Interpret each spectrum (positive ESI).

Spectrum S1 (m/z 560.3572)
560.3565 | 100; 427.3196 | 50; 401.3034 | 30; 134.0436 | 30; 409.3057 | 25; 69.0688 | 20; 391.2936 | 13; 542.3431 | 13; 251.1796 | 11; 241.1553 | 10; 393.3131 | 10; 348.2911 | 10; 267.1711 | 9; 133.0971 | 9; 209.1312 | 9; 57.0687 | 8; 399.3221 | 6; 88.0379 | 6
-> Ion formula probably C32H50NO7+. Retention 559 s.

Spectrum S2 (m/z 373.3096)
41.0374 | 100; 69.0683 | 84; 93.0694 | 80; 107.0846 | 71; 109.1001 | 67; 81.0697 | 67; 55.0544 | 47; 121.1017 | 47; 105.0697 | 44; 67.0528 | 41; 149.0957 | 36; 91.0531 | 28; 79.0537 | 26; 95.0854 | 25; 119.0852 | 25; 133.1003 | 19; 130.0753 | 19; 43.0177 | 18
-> C25H41O2+; most likely C25H40O2 as [M+H]+. No structure assigned. Confidence 0.81. Retention 559 s.
Fragment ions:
m/z 43.0177 C2H3O+
m/z 55.0544 C4H7+
m/z 79.0537 C6H7+
m/z 81.0697 C6H9+
m/z 91.0531 C7H7+
m/z 93.0694 C7H9+
m/z 95.0854 C7H11+
m/z 105.0697 C8H9+
m/z 107.0846 C8H11+
m/z 109.1001 C8H13+
m/z 119.0852 C9H11+
m/z 121.1017 C9H13+
m/z 133.1003 C10H13+
m/z 149.0957 C10H13O+

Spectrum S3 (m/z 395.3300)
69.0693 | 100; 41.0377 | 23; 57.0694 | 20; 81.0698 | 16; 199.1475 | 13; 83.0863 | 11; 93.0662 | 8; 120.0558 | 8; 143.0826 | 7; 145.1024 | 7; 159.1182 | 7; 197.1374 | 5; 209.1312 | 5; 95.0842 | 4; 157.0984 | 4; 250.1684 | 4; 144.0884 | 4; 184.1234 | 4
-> C28H43O+; most likely C28H42O as [M+H]+. No structure assigned. This scan alone may not settle the call. Confidence 0.72. Retention 558 s.
Possible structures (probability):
0.31 dehydroergosterol, CC(C)C(C)C=CC(C)C1CCC2C3=CC=C4CC(O)CCC4(C)C3=CCC21C as [M+H]+
0.10 CC(C)C(C)C=CC(C)C1CCC2C3=C(C(O)CC21C)C1(C)CCC(O)CC1=CC3 as [M+H-H2O]+
0.03 Ergosta-4,6,8,22E-tetraen-11beta-OL, CC(C)C(C)C=CC(C)C1CCC2C3=C(C(O)CC21C)C1(C)CCCC=C1C=C3 as [M+H]+
0.03 CC(C)C(C)C=CC(C)C1CCC2C3=CC=C4CC(OO)CCC4(C)C3CCC21C as [M+H-H2O]+
0.53 something else
Fragment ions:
m/z 41.0377 C3H5+
m/z 57.0694 C4H9+
m/z 69.0693 C5H9+
m/z 81.0698 C6H9+
m/z 83.0863 C6H11+
m/z 199.1475 C15H19+

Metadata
Species: Penicillium atrosanguineum
Acquired on: 6545 Q-TOF LC/MS
Preparation in this study: Fungal culture extracts analysed by LC-MS on an Agilent 6545 Q-TOF.
Dataset: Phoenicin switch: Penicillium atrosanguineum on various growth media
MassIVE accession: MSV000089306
